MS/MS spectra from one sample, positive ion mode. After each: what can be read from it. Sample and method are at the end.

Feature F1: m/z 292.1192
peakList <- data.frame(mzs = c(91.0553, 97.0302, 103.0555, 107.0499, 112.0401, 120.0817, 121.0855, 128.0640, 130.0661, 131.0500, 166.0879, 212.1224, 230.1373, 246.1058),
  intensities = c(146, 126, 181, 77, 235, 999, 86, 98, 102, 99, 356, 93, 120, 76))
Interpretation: C15H18NO5+; most likely C15H17NO5 as [M+H]+. No structure assigned. RT 0.5 min.
Peak assignments: 91.0553 = C7H7+; 103.0555 = C8H7+; 107.0499 = C7H7O+; 112.0401 = C5H6NO2+; 120.0817 = C8H10N+; 130.0661 = C9H8N+; 131.0500 = C9H7O+

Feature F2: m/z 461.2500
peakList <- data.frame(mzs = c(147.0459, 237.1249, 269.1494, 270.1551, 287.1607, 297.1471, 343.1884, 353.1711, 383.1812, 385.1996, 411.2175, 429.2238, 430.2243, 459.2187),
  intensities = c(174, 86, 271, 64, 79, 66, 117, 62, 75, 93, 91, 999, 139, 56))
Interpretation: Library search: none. Formula candidates: C21H37N2O9+ (76% of fragment height). Precursor loses CH4O to 429.2238. RT 3.2 min.

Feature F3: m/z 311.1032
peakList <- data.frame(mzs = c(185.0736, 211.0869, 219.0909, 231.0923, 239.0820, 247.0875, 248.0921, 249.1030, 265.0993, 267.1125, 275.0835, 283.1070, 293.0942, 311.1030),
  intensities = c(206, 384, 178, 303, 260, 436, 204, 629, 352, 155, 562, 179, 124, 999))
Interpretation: Reads as metal adduct ion. RT 3.5 min.

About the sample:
Source given for the study: food metagenome
Mass spectrometer: maXis
Preparation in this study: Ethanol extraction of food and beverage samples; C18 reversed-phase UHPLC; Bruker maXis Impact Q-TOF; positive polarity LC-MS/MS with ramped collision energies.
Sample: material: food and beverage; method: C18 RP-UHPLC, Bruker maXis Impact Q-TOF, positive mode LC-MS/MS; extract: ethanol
Dataset: Global Foodomics dataset 3500
Repository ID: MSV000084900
